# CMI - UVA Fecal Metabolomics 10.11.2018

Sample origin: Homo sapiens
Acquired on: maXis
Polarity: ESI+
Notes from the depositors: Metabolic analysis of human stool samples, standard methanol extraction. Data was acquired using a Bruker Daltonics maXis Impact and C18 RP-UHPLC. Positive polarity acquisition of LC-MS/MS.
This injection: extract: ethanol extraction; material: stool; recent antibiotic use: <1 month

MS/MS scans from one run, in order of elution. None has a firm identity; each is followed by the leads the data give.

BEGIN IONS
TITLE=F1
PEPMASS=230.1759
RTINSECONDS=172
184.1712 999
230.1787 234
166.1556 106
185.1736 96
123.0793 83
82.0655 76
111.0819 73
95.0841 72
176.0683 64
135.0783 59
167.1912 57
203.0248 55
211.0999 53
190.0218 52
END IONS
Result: Ion C12H24NO3+, likely [M+H]+ of C12H23NO3; structure open. Likely class: Carboxylic acids and derivatives.
Peak assignments: 230.1787: precursor; 184.1712: C11H22NO+; 111.0819: C7H11O+; 82.0655: C5H8N+

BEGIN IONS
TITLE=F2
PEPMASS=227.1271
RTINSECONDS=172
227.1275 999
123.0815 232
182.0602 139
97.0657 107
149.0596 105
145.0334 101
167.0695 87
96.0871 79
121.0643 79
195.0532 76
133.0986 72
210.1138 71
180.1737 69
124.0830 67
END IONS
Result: Ion formula C12H19O4+; adduct and structure open. This scan alone may not settle the call.

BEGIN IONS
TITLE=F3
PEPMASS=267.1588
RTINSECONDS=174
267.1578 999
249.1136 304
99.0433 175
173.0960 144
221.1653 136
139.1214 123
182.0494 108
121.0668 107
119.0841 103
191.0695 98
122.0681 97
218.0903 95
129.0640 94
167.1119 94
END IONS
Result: Ion formula C15H23O4+; adduct and structure open. This scan alone may not settle the call.

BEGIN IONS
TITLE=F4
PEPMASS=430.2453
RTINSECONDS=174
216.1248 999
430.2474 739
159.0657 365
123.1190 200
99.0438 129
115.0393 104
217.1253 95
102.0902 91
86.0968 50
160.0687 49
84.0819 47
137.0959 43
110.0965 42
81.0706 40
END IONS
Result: Likely COC(=O)CCC(=O)OCCN1C(C)(C)CC(OC(=O)CCC(=O)OC)CC1(C)C (C21H35NO8, [M+H]+).
Peak assignments: 430.2474: precursor; 216.1248: C10H18NO4+; 159.0657: C7H11O4+ (*CCOC(=O)CCC(=O)OC); 137.0959: C9H13O+; 115.0393: C5H7O3+ (*C(=O)CCC(=O)OC); 110.0965: C7H12N+; 99.0438: C5H7O2+; 86.0968: C5H12N+; 84.0819: C5H10N+ tetrahydropyridinium (piperidine type)
Ranked candidates for C21H35NO8 [M+H]+: COC(=O)CCC(=O)OCCN1C(C)(C)CC(OC(=O)CCC(=O)OC)CC1(C)C, p=75%; something else, p=25%

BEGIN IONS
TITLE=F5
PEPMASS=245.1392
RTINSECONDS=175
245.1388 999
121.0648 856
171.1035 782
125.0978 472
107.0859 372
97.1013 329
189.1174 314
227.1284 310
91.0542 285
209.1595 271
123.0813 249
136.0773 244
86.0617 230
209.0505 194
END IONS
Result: Best ion formula, uncertain: C12H21O5+.

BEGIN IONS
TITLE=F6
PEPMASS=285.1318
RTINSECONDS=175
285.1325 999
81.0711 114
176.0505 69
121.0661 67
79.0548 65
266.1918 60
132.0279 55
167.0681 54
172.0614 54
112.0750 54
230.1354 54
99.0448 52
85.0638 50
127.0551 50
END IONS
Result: Ion formula C12H22NaO6+; adduct and structure open. This ion alone may not settle the call.

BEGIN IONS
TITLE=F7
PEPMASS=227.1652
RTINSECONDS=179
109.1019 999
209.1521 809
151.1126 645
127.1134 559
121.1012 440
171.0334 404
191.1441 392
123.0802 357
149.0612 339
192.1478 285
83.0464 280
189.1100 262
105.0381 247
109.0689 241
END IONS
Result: Ion formula C13H23O3+; adduct and structure open. Possibly formed in the source.

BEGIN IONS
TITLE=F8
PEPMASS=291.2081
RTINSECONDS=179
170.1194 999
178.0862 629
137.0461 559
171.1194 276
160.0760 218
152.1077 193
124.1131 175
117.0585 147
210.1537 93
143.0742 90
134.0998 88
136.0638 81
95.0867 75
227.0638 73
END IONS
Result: Ion C17H27N2O2+, likely [M+H]+ of C17H26N2O2; structure open. This scan alone may not settle the call.
Peak assignments: 178.0862: C10H12NO2+; 170.1194: C9H16NO2+; 160.0760: C10H10NO+; 152.1077: C9H14NO+; 124.1131: C8H14N+; 117.0585: C8H7N+•; 95.0867: C7H11+
Ranked candidates for C17H26N2O2 [M+H]+: CN(CCC1CNCCC1CC(=O)O)Cc1ccccc1, p=15%; something else, p=85%

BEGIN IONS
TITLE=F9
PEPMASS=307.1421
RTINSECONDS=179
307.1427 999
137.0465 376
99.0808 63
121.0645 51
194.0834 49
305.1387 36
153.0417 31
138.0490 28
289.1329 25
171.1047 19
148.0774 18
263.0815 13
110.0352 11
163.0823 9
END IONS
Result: Ion C14H19N4O4+, likely [M+H]+ of C14H18N4O4; structure open.
Peak assignments: 307.1427: precursor; 289.1329: C14H17N4O3+; 194.0834: C10H12NO3+; 153.0417: C5H5N4O2+; 148.0774: C9H10NO+; 137.0465: C5H5N4O+; 121.0645: C8H9O+; 99.0808: C6H11O+
Ranked candidates for C14H18N4O4 [M+H]+: O=C(O)CCCCCCCC(=O)n1cnc2c(=O)[nH]cnc21 (in silico), p=14%; CCCC(=O)C(O)C1CCC(n2cnc3c(=O)[nH]cnc32)O1, p=5%; CC(C)C(=O)OCC1CCC(n2cnc3c(=O)[nH]cnc32)O1, p=3%; something else, p=78%

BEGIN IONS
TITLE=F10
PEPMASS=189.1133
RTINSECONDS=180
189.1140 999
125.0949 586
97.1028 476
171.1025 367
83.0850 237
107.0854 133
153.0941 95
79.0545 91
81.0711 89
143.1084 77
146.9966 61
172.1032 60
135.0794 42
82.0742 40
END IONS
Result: [M+H]+ of C9H16O4; best candidate, uncertain: Azelaic acid, O=C(O)CCCCCCCC(=O)O. Likely class: Fatty Acyls.
Peak assignments: 189.1140: precursor; 171.1025: C9H15O3+; 143.1084: C8H15O2+; 107.0854: C8H11+; 97.1028: C7H13+; 83.0850: C6H11+; 81.0711: C6H9+; 79.0545: C6H7+
Ranked candidates for C9H16O4 [M+H]+: Azelaic acid, O=C(O)CCCCCCCC(=O)O, p=68%; something else, p=32%

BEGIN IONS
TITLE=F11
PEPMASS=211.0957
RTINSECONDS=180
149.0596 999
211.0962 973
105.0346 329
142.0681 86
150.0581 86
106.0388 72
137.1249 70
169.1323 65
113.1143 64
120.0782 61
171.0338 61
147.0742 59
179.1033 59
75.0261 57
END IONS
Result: Likely 2-(2-Hydroxyethoxy)ethyl benzoate, O=C(OCCOCCO)c1ccccc1 (C11H14O4, [M+H]+). Likely class: Benzene and substituted derivatives. This scan alone may not settle the call.
Peak assignments: 211.0962: precursor; 149.0596: C9H9O2+ (*CCOC(=O)c1ccccc1); 105.0346: C7H5O+ benzoyl
Ranked candidates for C11H14O4 [M+H]+: 2-(2-Hydroxyethoxy)ethyl benzoate, O=C(OCCOCCO)c1ccccc1, p=71%; something else, p=29%

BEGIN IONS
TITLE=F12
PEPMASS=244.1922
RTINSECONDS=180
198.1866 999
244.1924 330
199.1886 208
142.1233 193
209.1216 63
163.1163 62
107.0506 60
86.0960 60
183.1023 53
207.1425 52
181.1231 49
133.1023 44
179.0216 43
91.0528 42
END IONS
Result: Ion C13H26NO3+, likely [M+H]+ of C13H25NO3; structure open. Likely class: Carboxylic acids and derivatives.
Peak assignments: 244.1924: precursor; 198.1866: C12H24NO+; 181.1231: C11H17O2+; 142.1233: C8H16NO+; 133.1023: C10H13+; 107.0506: C7H7O+; 86.0960: C5H12N+

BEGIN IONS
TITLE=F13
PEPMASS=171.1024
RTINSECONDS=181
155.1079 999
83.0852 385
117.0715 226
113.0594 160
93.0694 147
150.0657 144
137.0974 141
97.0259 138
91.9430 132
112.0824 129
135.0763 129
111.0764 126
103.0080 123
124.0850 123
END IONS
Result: Ion formula C9H15O3+; adduct and structure open.

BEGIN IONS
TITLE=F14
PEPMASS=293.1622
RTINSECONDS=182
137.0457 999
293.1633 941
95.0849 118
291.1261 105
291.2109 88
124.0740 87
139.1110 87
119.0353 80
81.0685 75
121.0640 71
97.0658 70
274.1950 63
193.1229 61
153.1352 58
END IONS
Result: By mass alone: 97.0658 C6H9O+. Tentative formulas, best first: C14H21N4O3+ (57% of fragment height). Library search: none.

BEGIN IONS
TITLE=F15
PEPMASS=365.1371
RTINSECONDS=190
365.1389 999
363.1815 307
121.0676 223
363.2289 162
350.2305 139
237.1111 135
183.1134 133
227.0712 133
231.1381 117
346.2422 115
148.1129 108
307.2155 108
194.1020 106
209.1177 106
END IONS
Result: Best ion formula, uncertain: C20H22NaO5+. This scan alone may not settle the call.

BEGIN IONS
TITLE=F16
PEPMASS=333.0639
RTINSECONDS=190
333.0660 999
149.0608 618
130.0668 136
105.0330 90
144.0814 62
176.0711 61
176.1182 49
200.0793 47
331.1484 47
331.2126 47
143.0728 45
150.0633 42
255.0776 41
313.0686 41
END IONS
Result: [M+Na]+ of C12H14N4O4S; best candidate, uncertain: Sulfadimethoxine, COc1cc(NS(=O)(=O)c2ccc(N)cc2)nc(OC)n1. Likely class: Benzene and substituted derivatives. This ion alone may not settle the call.
Peak assignments: 333.0660: precursor; 200.0793: C9H11N3NaO+; 176.1182: C10H14N3+; 176.0711: C10H10NO2+; 149.0608: C9H9O2+; 144.0814: C10H10N+; 130.0668: C9H8N+; 105.0330: C7H5O+

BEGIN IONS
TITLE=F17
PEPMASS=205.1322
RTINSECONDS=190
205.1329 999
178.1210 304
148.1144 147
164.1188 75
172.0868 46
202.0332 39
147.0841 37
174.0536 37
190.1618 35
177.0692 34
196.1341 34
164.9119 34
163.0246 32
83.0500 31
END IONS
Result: Ion formula C10H18N2NaO+; adduct and structure open. This ion alone may not settle the call.

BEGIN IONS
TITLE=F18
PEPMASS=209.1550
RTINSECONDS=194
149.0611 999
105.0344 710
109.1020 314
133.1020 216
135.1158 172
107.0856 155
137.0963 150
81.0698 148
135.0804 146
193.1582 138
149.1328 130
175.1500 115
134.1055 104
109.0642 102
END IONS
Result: Ion C13H21O2+, likely [M+H]+ of C13H20O2; structure open.
Peak assignments: 149.1328: C11H17+; 137.0963: C9H13O+; 135.0804: C9H11O+; 133.1020: C10H13+; 109.1020: C8H13+; 109.0642: C7H9O+; 107.0856: C8H11+; 105.0344: C7H5O+; 81.0698: C6H9+
Ranked candidates for C13H20O2 [M+H]+: CC(=O)C=CC12OC1(C)CCCC2(C)C, p=12%; CC1=CC(=O)CC(C)(C)C1C=CC(C)O, p=6%; something else, p=82%

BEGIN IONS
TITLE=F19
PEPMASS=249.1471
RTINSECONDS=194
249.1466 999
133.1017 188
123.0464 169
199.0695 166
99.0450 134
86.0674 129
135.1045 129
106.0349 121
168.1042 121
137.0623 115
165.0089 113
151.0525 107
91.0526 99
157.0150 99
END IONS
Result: Best ion formula, uncertain: C13H22NaO3+. This ion alone may not settle the call.

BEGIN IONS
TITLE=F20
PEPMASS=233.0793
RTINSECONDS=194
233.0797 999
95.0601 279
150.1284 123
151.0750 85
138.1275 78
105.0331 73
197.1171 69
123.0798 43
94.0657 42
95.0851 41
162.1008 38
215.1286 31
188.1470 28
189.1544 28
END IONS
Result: Best ion formula, uncertain: C11H14NaO4+. This scan alone may not settle the call.

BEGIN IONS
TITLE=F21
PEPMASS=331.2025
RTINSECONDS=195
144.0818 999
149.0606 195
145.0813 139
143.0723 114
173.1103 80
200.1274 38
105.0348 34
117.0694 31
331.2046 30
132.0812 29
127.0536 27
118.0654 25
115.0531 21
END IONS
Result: Ion C19H27N2O3+, likely [M+H]+ of C19H26N2O3; structure open. Likely class: Indoles and derivatives.
Peak assignments: 331.2046: precursor; 149.0606: C9H9O2+; 144.0818: C10H10N+

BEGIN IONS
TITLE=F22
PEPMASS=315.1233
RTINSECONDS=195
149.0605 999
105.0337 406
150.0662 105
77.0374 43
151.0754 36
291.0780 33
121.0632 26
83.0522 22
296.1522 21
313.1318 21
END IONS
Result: [M+H]+ of C18H18O5; best candidate, uncertain: Diethylene glycol dibenzoate, O=C(OCCOCCOC(=O)c1ccccc1)c1ccccc1. Likely class: Benzene and substituted derivatives. This scan alone may not settle the call.
Peak assignments: 149.0605: C9H9O2+; 105.0337: C7H5O+
Ranked candidates for C18H18O5 [M+H]+: Diethylene glycol dibenzoate, O=C(OCCOCCOC(=O)c1ccccc1)c1ccccc1, p=68%; something else, p=32%

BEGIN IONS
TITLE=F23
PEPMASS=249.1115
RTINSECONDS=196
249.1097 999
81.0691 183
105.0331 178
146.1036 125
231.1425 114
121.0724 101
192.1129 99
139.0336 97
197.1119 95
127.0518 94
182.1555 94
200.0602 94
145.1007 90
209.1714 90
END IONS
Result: Best ion formula, uncertain: C12H18NaO4+. This scan alone may not settle the call.

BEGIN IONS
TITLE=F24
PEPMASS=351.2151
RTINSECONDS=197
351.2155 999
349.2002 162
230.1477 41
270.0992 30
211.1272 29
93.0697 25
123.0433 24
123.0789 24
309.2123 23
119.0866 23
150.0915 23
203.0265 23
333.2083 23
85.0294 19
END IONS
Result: Best ion formula, uncertain: C18H32NaO5+. This scan alone may not settle the call.

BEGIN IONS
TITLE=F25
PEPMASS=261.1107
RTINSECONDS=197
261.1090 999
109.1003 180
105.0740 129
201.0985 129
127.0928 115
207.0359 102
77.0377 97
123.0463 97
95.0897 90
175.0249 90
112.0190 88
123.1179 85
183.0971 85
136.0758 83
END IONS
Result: Best ion formula, uncertain: C13H18NaO4+. This ion alone may not settle the call.

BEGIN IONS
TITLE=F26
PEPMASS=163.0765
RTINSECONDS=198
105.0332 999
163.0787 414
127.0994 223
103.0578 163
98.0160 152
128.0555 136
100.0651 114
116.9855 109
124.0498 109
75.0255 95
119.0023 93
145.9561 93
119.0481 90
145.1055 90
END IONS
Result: Ion C10H11O2+, likely [M+H]+ of C10H10O2; structure open.
Peak assignments: 105.0332: C7H5O+
Ranked candidates for C10H10O2 [M+H]+: Benzoylacetone, CC(=O)CC(=O)c1ccccc1, p=40%; 5-methoxy-4H-chromene, COc1cccc2c1CC=CO2, p=11%; 3-(1-methoxyprop-2-ynyl)phenol, C#CC(OC)c1cccc(O)c1, p=9%; Allyl benzoate, C=CCOC(=O)c1ccccc1, p=8%; something else, p=32%

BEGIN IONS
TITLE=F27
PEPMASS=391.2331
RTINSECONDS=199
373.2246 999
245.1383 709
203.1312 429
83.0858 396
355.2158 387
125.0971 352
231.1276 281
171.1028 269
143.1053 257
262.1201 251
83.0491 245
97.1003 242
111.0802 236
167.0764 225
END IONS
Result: Mass differences fit H2O to 373.2246. By mass alone: 97.1003 C7H13+, 83.0858 C6H11+. Tentative formulas, best first: C20H31N4O4+ (88% of fragment height). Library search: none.

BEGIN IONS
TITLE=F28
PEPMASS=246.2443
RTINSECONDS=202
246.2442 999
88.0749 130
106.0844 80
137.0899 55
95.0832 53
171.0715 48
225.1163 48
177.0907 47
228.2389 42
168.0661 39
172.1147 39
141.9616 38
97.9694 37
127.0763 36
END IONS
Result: Best ion formula, uncertain: C14H32NO2+.

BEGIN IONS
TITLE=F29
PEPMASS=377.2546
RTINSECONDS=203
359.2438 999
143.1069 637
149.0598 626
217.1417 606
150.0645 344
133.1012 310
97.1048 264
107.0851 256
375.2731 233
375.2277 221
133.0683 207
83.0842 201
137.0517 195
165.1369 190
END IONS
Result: Best ion formula, uncertain: C19H37O7+.
